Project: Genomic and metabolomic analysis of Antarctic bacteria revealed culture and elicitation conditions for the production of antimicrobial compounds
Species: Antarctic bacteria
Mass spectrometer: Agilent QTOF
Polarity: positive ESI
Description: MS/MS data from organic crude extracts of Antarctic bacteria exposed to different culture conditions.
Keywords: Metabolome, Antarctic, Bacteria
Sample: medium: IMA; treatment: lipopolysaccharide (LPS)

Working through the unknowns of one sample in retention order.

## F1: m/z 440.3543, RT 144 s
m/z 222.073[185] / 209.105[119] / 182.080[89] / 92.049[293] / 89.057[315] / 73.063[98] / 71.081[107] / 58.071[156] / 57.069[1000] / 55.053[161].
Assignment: Tentative composition C22H50NO7+. This scan alone may not settle the call. Confidence 0.71.
Fragment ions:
- 73.063: C4H9O+
- 57.069: C4H9+
- 55.053: C4H7+

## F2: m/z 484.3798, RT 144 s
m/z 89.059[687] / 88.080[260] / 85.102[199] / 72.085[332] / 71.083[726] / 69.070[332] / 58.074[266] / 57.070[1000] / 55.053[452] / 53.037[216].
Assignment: [M+NH4]+ of C24H50O8; a weak lead is CCCCCCCCCCOCCOCCOCCOCCOCCOCCOCCO or something close to it. This scan alone may not settle the call. Confidence 0.54.
Chance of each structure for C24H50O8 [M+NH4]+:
- CCCCCCCCCCOCCOCCOCCOCCOCCOCCOCCO, p=0.54
- CC(C)CCCCCCCOCCOCCOCCOCCOCCOCCOCCO, p=0.03
- none of these, p=0.43
Fragment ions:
- 89.059: C4H9O2+
- 85.102: C6H13+
- 69.070: C5H9+
- 57.070: C4H9+
- 55.053: C4H7+
- 53.037: C4H5+

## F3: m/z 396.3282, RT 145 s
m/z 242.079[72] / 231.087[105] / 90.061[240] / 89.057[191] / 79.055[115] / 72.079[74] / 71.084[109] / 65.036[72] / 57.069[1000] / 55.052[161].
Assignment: C20H46NO6+; most likely C20H42O6 as [M+NH4]+. No structure assigned. This scan alone may not settle the call. Confidence 0.71.
Fragment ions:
- 79.055: C6H7+
- 71.084: C5H11+
- 57.069: C4H9+

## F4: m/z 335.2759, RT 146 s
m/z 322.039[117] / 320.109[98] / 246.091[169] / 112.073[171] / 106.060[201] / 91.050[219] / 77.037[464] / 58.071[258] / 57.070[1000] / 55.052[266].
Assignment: Ion formula C18H39O5+; adduct and structure open. This scan alone may not settle the call. Much of the strong signal is not assigned to this ion.

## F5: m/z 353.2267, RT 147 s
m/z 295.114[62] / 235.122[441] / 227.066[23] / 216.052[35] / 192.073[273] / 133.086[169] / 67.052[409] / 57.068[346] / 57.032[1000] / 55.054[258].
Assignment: Low-mass fragments fit 57.068 C4H9+, 57.032 C3H5O+, 55.054 C4H7+. No confident formula. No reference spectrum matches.

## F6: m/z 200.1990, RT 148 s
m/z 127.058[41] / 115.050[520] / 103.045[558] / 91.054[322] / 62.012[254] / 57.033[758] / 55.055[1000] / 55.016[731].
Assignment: Tentative composition C12H26NO+. This scan alone may not settle the call. Confidence 0.84.
Fragment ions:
- 57.033: C3H5O+
- 55.055: C4H7+
- 55.016: C3H3O+

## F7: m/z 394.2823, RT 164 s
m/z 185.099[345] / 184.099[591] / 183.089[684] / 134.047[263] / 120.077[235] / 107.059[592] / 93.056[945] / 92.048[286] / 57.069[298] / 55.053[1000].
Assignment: Low-mass fragments fit 57.069 C4H9+, 55.053 C4H7+. No confident formula. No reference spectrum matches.

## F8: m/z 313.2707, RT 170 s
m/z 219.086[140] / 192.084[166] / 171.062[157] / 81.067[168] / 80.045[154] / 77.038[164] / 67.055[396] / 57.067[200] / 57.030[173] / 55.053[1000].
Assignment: Tentative composition C19H37O3+. Confidence 0.65.
Fragment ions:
- 77.038: C6H5+
- 67.055: C5H7+
- 55.053: C4H7+

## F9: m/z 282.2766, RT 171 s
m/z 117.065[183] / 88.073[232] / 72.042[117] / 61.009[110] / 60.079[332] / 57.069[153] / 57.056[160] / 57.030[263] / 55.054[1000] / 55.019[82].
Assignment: Tentative composition C18H36NO+. Confidence 0.69.
Fragment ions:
- 60.079: C3H10N+
- 57.069: C4H9+
- 55.054: C4H7+
- 55.019: C3H3O+

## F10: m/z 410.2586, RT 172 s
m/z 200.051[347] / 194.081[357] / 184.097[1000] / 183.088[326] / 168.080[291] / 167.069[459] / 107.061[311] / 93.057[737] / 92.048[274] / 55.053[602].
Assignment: Tentative composition C25H36N3S+. Confidence 0.78.
Fragment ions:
- 168.080: C12H10N+
- 107.061: C6H7N2+
- 92.048: C6H6N+
- 55.053: C4H7+

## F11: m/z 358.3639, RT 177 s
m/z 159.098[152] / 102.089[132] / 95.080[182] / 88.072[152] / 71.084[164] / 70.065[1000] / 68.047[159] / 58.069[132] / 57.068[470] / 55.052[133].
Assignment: Tentative composition C22H48NO2+. Much of the strong signal is not assigned to this ion.

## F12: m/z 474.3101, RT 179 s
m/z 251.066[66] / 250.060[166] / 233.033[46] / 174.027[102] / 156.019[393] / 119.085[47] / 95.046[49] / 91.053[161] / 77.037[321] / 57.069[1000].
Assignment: Tentative composition C28H45NO3P+. Confidence 0.79.
Chance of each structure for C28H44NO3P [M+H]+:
- CC(C)(C)c1ccc(OP(N)(=O)Oc2ccc(C(C)(C)C)cc2C(C)(C)C)c(C(C)(C)C)c1 (in silico), p=0.15
- none of these, p=0.85
Fragment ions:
- 250.060: C12H13NO3P+
- 233.033: C12H10O3P+
- 119.085: C9H11+
- 91.053: C7H7+
- 77.037: C6H5+
- 57.069: C4H9+

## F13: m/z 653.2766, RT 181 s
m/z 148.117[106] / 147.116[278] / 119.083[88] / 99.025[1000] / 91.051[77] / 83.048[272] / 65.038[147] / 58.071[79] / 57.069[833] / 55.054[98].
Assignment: Low-mass fragments fit 57.069 C4H9+, 55.054 C4H7+. No confident formula. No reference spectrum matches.

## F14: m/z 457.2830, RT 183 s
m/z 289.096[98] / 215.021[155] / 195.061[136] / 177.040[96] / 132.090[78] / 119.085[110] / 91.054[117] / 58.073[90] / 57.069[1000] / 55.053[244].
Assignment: Tentative composition C28H42O3P+. Another ion of the same compound would help confirm this. Confidence 0.74.
Fragment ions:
- 289.096: C16H18O3P+
- 119.085: C9H11+
- 91.054: C7H7+
- 57.069: C4H9+
- 55.053: C4H7+

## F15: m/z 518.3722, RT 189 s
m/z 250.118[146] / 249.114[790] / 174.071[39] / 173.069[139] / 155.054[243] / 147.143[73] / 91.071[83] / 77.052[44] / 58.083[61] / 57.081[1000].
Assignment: Tentative composition C31H53NO3P+. This scan alone may not settle the call. Much of the strong signal is not assigned to this ion.

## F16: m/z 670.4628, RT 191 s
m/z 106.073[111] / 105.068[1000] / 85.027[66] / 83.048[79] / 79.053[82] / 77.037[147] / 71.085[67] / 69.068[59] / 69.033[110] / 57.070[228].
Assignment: Tentative composition C40H64NO7+. Confidence 0.54.
Chance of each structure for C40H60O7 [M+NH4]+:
- CCCCCCCCCCCCCCCCCC(=O)OCC(O)C1OC(c2ccc(C)cc2)OC2COC(c3ccc(C)cc3)OC21, p=0.38
- none of these, p=0.62
Fragment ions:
- 105.068: C8H9+
- 85.027: C4H5O2+
- 83.048: C5H7O+
- 79.053: C6H7+
- 77.037: C6H5+
- 71.085: C5H11+
- 69.033: C4H5O+
- 57.070: C4H9+

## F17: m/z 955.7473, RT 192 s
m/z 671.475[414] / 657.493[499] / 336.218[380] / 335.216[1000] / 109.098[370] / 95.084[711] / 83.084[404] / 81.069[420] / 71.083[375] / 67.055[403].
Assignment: Tentative composition C57H104NaO9+.
Fragment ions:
- 335.216: C18H32NaO4+
- 83.084: C6H11+
- 81.069: C6H9+
- 67.055: C5H7+

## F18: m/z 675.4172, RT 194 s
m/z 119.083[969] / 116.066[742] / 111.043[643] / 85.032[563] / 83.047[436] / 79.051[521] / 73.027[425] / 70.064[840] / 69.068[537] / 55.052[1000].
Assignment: Low-mass fragments fit 73.027 C3H5O2+, 70.064 C4H8N+, 69.068 C5H9+. Commonly read as 70.064 (proline immonium), though other structures fit. No confident formula. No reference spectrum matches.

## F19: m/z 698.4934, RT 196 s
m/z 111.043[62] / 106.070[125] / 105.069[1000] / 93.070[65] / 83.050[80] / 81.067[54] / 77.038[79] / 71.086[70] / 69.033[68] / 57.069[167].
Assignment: Low-mass fragments fit 93.070 C7H9+, 71.086 C5H11+, 57.069 C4H9+. Candidate ion formulas, none certain: C42H68NO7+ (score 0.21, explains 86%). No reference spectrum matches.

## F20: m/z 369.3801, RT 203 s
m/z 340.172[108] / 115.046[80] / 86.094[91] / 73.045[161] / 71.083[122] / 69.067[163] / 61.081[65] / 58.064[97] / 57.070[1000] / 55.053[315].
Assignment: Low-mass fragments fit 58.064 C3H8N+, 57.070 C4H9+, 55.053 C4H7+. Candidate ion formulas, none certain: C23H49N2O+ (score 0.13, explains 37%). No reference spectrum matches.

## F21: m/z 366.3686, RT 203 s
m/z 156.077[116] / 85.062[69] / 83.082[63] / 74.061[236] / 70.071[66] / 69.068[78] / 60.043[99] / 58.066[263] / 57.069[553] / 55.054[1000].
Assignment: Low-mass fragments fit 74.061 C3H8NO+, 60.043 C2H6NO+, 58.066 C3H8N+, 57.069 C4H9+, 55.054 C4H7+. Candidate ion formulas, none certain: C24H48NO+ (score 0.45, explains 62%). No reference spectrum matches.

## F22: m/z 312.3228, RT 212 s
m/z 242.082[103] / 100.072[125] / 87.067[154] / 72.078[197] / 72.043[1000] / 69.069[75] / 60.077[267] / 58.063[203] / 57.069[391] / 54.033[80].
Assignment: Tentative composition C20H42NO+. Confidence 0.65.
Fragment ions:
- 72.043: C3H6NO+
- 69.069: C5H9+
- 57.069: C4H9+
- 54.033: C3H4N+
